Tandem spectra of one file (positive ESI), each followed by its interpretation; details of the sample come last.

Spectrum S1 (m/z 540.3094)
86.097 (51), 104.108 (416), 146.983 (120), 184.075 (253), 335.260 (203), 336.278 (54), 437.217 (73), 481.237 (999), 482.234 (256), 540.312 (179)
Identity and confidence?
Ion C26H48NNaO7P+, likely [M+Na]+ of C26H48NO7P; structure open. Observed at 6.2 min.
Annotated peaks: 86.097 C5H12N+; 104.108 C5H14NO+; 146.983 C2H5NaO4P+; 481.237 C23H39NaO7P+ (loss of C3H9N); 482.234 C22H38NNaO7P+ (loss of C4H10); 540.312 C26H48NNaO7P+ precursor

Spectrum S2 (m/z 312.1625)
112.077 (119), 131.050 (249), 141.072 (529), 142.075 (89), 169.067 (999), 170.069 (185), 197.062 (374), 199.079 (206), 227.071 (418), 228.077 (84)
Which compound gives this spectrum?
Ion formula probably C16H26NO3S+. Observed at 6.2 min.
Annotated peaks: 112.077 C6H10NO+; 131.050 C9H7O+; 141.072 C11H9+; 197.062 C10H13O2S+; 199.079 C10H15O2S+

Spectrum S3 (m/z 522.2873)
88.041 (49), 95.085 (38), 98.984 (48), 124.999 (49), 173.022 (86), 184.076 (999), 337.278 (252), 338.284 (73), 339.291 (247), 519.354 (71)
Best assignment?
A weak lead: LPS 18:2, C24H44NO9P, [M+H]+. Observed at 6.3 min.
Annotated peaks: 88.041 C3H6NO2+; 98.984 H4O4P+; 124.999 C2H6O4P+; 337.278 C21H37O3+; 338.284 C17H41NO3P+; 339.291 C21H39O3+

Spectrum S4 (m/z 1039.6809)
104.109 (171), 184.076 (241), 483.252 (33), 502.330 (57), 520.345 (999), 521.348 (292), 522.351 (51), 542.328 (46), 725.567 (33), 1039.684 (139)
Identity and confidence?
Ion formula probably C52H101N2O14P2+. Some main peaks are unassigned, so the spectrum may be mixed. Observed at 6.5 min.

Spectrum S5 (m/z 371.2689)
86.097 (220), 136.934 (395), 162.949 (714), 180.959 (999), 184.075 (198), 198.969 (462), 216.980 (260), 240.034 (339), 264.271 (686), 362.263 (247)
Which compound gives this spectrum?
Fragments with one fitting formula: 86.097 C5H12N+. Observed at 6.5 min.

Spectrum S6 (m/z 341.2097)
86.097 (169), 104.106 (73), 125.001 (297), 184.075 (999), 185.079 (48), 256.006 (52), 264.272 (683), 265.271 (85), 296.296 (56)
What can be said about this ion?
Fragments with one fitting formula: 104.106 C5H14NO+, 86.097 C5H12N+. Observed at 6.7 min.

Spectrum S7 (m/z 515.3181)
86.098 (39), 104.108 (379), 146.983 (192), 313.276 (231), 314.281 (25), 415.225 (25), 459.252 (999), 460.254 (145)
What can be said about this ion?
Neutral losses: C4H8 to 459.252. Fragments with one fitting formula: 104.108 C5H14NO+. Often a marker: 104.108 (choline); isomers are possible. Observed at 6.7 min.

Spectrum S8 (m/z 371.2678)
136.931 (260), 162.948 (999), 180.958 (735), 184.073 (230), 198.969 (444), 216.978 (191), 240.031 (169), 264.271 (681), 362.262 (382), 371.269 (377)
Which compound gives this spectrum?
Unassigned. Observed at 7.0 min.

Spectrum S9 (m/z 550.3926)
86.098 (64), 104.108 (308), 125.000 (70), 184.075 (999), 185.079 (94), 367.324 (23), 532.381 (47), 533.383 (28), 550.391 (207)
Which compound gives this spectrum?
Lipid LPC 20:1 (C28H56NO7P, [M+H]+); chains and positions are not fixed. A better scan would help confirm this. Observed at 7.4 min.
Annotated peaks: 86.098 C5H12N+; 104.108 C5H14NO+; 125.000 C2H6O4P+; 532.381 C28H55NO6P+ (loss of H2O); 550.391 C28H57NO7P+ precursor

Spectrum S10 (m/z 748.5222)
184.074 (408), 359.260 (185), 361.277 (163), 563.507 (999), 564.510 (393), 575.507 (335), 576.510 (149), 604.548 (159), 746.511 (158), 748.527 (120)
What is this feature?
Ion formula probably C39H75NO10P+. Observed at 7.6 min.
Annotated peaks: 359.260 C23H35O3+; 361.277 C23H37O3+; 563.507 C36H67O4+; 575.507 C37H67O4+

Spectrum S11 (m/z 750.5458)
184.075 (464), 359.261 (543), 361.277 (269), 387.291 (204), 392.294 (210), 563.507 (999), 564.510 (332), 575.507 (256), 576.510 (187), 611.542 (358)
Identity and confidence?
Ion formula probably C43H77NO7P+. Observed at 7.9 min.
Annotated peaks: 359.261 C23H35O3+; 361.277 C23H37O3+; 387.291 C25H39O3+; 563.507 C36H67O4+; 575.507 C37H67O4+; 611.542 C41H71O3+

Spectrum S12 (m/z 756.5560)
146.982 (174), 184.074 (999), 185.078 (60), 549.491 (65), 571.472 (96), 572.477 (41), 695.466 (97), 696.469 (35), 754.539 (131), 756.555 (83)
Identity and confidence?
Ion C42H79NO8P+, likely [M+H]+ of C42H78NO8P; structure open. Class: Glycerophospholipids. Observed at 8.4 min.
Annotated peaks: 549.491 C35H65O4+; 571.472 C37H63O4+; 756.555 C42H79NO8P+ precursor

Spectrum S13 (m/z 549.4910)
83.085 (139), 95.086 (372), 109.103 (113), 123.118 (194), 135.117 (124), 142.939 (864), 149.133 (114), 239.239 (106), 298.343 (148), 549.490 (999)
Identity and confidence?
Composition C35H65O4+; not identified further. Class: Glycerolipids. A better scan would help confirm this. Observed at 9.2 min.
Annotated peaks: 83.085 C6H11+; 95.086 C7H11+; 109.103 C8H13+; 123.118 C9H15+; 135.117 C10H15+; 149.133 C11H17+; 239.239 C16H31O+; 549.490 C35H65O4+ precursor

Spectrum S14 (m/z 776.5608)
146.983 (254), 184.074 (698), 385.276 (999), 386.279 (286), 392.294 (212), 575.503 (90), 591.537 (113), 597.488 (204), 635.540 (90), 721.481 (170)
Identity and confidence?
Composition C45H79NO7P+; not identified further. Class: Glycerophospholipids. A better scan would help confirm this. Observed at 9.3 min.
Annotated peaks: 184.074 C5H15NO4P+; 591.537 C38H71O4+

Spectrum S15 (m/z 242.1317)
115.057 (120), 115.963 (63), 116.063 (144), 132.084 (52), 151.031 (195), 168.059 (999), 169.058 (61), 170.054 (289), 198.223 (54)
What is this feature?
[M+H]+ of C13H20ClNO; best candidate, uncertain: threo-Dihydrobupropion, CC(NC(C)(C)C)C(O)c1cccc(Cl)c1. Class: Benzene and substituted derivatives. Observed at 10.2 min.
Annotated peaks: 168.059 C9H11ClN+ (loss of C4H10O)
Candidates for C13H20ClNO [M+H]+, with the chance of each: threo-Dihydrobupropion, CC(NC(C)(C)C)C(O)c1cccc(Cl)c1: 54%; not listed: 46%

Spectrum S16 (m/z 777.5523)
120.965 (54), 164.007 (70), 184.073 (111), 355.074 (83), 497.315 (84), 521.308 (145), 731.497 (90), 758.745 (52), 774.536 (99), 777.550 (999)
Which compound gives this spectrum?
Unknown. Observed at 10.5 min.

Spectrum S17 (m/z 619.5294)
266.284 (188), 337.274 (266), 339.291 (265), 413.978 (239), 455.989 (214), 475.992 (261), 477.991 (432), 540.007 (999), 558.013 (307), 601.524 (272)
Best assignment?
Ion formula probably C39H71O5+. Some main peaks are unassigned, so the spectrum may be mixed. Observed at 10.5 min.

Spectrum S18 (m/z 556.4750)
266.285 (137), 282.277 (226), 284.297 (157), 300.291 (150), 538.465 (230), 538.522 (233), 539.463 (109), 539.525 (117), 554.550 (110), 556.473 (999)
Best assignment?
Neutral losses: H2O to 538.465. Observed at 10.6 min.

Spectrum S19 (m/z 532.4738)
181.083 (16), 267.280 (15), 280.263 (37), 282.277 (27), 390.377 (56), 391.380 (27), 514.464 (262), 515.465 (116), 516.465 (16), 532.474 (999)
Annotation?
Ion formula probably C34H62NO3+. Observed at 11.1 min.
Annotated peaks: 280.263 C18H34NO+; 282.277 C18H36NO+; 390.377 C26H48NO+; 514.464 C34H60NO2+ (loss of H2O); 532.474 C34H62NO3+ precursor

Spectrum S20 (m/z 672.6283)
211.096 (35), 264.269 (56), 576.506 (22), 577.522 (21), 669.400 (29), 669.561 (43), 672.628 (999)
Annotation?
Composition C42H83NNaO3+; not identified further. Another ion of the same compound would help confirm this. Observed at 11.3 min.

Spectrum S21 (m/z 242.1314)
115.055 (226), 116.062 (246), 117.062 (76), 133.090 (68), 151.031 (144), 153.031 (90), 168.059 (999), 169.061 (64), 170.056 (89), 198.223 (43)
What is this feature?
[M+H]+ of C13H20ClNO; probably threo-Dihydrobupropion, CC(NC(C)(C)C)C(O)c1cccc(Cl)c1 or a near isomer. Observed at 11.8 min.
Annotated peaks: 115.055 C9H7+; 168.059 C9H11ClN+ (loss of C4H10O)
Candidates for C13H20ClNO [M+H]+, with the chance of each: threo-Dihydrobupropion, CC(NC(C)(C)C)C(O)c1cccc(Cl)c1: 45%; not listed: 55%

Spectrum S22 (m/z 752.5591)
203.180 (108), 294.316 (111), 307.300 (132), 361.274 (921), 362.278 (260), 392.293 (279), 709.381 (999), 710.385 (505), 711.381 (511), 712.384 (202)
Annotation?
Ion formula probably C43H79NO7P+. Some main peaks are unassigned, so the spectrum may be mixed. Observed at 12.1 min.

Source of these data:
Organism or sample type: Homo sapiens
Instrument: maXis
Material: saliva
Time: time point 8
Extract: methanol
Data set: SEED - Saliva Metabolomics
